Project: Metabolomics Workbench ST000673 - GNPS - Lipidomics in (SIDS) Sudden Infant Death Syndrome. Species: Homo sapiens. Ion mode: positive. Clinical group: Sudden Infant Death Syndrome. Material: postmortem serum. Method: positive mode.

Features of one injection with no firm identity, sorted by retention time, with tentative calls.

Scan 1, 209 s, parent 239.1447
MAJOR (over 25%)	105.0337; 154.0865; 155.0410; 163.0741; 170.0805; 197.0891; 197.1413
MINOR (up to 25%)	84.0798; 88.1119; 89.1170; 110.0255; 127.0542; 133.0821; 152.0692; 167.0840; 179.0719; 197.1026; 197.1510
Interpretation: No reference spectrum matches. No formula scored well. Small ions: 127.0542 C10H7+.

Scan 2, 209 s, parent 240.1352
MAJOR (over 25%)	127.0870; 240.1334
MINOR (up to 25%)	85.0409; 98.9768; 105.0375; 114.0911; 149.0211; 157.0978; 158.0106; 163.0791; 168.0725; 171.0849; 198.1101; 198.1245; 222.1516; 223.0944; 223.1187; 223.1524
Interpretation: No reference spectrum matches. No formula scored well. Mass differences fit C2H2O to 198.1245. Small ions: 127.0870 C6H11N2O+.

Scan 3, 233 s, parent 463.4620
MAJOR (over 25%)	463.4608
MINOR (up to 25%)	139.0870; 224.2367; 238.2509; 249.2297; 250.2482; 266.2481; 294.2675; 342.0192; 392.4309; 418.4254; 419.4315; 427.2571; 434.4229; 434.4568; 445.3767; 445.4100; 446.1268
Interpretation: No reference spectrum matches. Ranked ion formulas (unconfirmed): C30H59N2O+ 0.14. Small ions: 139.0870 C7H11N2O+.
